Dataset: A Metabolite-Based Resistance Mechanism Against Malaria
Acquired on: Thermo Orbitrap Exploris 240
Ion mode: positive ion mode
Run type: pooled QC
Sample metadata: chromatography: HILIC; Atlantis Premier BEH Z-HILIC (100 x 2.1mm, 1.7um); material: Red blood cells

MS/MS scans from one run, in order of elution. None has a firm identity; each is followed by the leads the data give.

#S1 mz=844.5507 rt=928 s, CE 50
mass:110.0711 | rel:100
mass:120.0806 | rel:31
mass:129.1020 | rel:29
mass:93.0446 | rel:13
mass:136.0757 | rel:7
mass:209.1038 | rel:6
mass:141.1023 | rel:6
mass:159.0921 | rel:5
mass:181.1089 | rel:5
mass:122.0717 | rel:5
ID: By mass alone: 141.1023 C7H13N2O+, 136.0757 C8H10NO+, 129.1020 C6H13N2O+, 120.0806 C8H10N+, 110.0711 C5H8N3+, 93.0446 C5H5N2+. No formula scored well. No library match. The spectrum may be mixed.

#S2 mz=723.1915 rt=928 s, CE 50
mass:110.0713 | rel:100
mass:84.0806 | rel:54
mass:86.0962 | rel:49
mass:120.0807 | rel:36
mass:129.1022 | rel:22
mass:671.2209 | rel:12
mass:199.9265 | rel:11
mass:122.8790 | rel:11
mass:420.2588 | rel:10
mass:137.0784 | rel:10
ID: By mass alone: 129.1022 C6H13N2O+, 120.0807 C8H10N+, 110.0713 C5H8N3+, 86.0962 C5H12N+, 84.0806 C5H10N+. No formula scored well. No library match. The spectrum may be mixed.

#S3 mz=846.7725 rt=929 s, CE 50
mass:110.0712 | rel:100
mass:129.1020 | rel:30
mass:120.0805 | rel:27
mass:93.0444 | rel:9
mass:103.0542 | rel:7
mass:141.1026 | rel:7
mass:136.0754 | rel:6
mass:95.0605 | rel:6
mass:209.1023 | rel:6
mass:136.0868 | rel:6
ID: By mass alone: 136.0868 C7H10N3+, 136.0754 C8H10NO+, 129.1020 C6H13N2O+, 120.0805 C8H10N+, 110.0712 C5H8N3+, 103.0542 C8H7+, 95.0605 C5H7N2+, 93.0444 C5H5N2+. No formula scored well. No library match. The spectrum may be mixed.

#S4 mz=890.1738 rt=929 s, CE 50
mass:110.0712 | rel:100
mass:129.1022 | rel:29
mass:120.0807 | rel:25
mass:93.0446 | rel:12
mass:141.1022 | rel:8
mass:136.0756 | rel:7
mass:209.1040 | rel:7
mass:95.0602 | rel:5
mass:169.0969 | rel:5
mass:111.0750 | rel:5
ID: By mass alone: 169.0969 C8H13N2O2+, 141.1022 C7H13N2O+, 136.0756 C8H10NO+, 129.1022 C6H13N2O+, 120.0807 C8H10N+, 110.0712 C5H8N3+, 95.0602 C5H7N2+, 93.0446 C5H5N2+. No formula scored well. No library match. The spectrum may be mixed.

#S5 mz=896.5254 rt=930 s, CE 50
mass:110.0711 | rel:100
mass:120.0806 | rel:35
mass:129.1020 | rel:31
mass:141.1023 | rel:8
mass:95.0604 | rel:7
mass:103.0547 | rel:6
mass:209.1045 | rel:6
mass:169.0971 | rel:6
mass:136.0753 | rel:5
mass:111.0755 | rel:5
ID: By mass alone: 169.0971 C8H13N2O2+, 141.1023 C7H13N2O+, 136.0753 C8H10NO+, 129.1020 C6H13N2O+, 120.0806 C8H10N+, 110.0711 C5H8N3+, 95.0604 C5H7N2+. No formula scored well. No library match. The spectrum may be mixed.

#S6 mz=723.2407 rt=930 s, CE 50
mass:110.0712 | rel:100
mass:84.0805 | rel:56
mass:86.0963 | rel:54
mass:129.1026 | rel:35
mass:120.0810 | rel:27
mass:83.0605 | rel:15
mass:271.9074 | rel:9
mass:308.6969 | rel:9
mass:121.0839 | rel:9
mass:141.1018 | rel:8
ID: By mass alone: 141.1018 C7H13N2O+, 120.0810 C8H10N+, 110.0712 C5H8N3+, 86.0963 C5H12N+, 84.0805 C5H10N+, 83.0605 C4H7N2+. No formula scored well. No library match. The spectrum may be mixed.

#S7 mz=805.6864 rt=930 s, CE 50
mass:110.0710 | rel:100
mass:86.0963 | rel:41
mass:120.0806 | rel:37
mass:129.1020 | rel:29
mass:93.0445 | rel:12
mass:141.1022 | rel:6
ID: By mass alone: 141.1022 C7H13N2O+, 129.1020 C6H13N2O+, 120.0806 C8H10N+, 110.0710 C5H8N3+, 93.0445 C5H5N2+, 86.0963 C5H12N+. No formula scored well. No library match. The spectrum may be mixed.

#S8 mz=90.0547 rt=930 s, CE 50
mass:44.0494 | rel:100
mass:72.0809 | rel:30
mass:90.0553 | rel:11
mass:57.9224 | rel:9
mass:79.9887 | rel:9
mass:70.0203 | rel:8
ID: Likely formula C3H7NO2 ([M+H]+, ion C3H8NO2+). Confidence 0.76.
Structure candidates for C3H7NO2 [M+H]+, most likely first: Sarcosine, CNCC(=O)O 0.34; something else 0.66
Peak formulas, by exact mass: m/z 44.0494 C2H6N+ (loss of CH2O2); m/z 90.0553 C3H8NO2+ (precursor)

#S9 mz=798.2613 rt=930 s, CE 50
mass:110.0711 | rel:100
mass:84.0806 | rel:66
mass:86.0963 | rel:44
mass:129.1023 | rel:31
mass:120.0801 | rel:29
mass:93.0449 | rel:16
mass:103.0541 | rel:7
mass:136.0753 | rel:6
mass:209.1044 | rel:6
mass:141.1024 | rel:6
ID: By mass alone: 141.1024 C7H13N2O+, 136.0753 C8H10NO+, 129.1023 C6H13N2O+, 110.0711 C5H8N3+, 103.0541 C8H7+, 93.0449 C5H5N2+, 86.0963 C5H12N+, 84.0806 C5H10N+. No formula scored well. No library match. The spectrum may be mixed.

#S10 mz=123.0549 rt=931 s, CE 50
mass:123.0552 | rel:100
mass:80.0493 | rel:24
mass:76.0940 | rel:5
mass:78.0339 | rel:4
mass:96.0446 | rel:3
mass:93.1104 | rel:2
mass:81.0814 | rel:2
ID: Tentatively Nicotinamide, NC(=O)c1cccnc1 (C6H6N2O, [M+H]+). Class: Pyridines and derivatives. Confidence 0.69.
Structure candidates for C6H6N2O [M+H]+, most likely first: Nicotinamide, NC(=O)c1cccnc1 0.69; something else 0.31
Peak formulas, by exact mass: m/z 78.0339 C5H4N+ (loss of CH3NO); m/z 80.0493 C5H6N+ (loss of HNCO); m/z 96.0446 C5H6NO+ (loss of HCN); m/z 123.0552 C6H7N2O+ (precursor)

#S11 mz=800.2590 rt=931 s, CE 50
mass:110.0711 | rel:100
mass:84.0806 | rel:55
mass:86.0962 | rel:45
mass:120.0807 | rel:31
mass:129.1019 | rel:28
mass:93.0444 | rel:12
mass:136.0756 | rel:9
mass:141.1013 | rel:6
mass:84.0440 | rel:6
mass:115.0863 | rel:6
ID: By mass alone: 136.0756 C8H10NO+, 129.1019 C6H13N2O+, 120.0807 C8H10N+, 115.0863 C5H11N2O+, 110.0711 C5H8N3+, 93.0444 C5H5N2+, 86.0962 C5H12N+, 84.0806 C5H10N+, 84.0440 C4H6NO+. No formula scored well. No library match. The spectrum may be mixed.

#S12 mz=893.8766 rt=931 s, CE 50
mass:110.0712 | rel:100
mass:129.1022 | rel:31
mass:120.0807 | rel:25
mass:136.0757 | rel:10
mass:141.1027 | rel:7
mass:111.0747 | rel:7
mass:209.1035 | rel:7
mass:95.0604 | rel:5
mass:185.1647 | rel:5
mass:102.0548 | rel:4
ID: By mass alone: 136.0757 C8H10NO+, 129.1022 C6H13N2O+, 120.0807 C8H10N+, 110.0712 C5H8N3+. No formula scored well. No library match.

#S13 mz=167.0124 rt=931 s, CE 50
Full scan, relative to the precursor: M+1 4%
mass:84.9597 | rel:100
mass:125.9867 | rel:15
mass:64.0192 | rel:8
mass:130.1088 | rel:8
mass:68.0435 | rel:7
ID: Reads as inorganic or metal-containing ion. Confidence 0.65.

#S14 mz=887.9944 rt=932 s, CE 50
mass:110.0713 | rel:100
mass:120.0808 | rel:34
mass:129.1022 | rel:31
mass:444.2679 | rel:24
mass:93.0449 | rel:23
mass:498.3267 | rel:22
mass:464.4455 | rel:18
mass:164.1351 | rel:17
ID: By mass alone: 129.1022 C6H13N2O+, 120.0808 C8H10N+, 110.0713 C5H8N3+, 93.0449 C5H5N2+. No formula scored well. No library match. The spectrum may be mixed.

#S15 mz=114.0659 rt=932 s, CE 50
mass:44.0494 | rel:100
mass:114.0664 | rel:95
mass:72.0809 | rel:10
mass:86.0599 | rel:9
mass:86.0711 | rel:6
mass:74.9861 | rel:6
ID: [M+H]+ of C4H7N3O, probably Creatinine, CN1CC(=O)NC1=N. Confidence 0.87.
Structure candidates for C4H7N3O [M+H]+, most likely first: Creatinine, CN1CC(=O)NC1=N 0.87; something else 0.13
Peak formulas, by exact mass: m/z 44.0494 C2H6N+ (loss of C2H2N2O); m/z 86.0711 C3H8N3+ (loss of CO); m/z 114.0664 C4H8N3O+ (precursor)
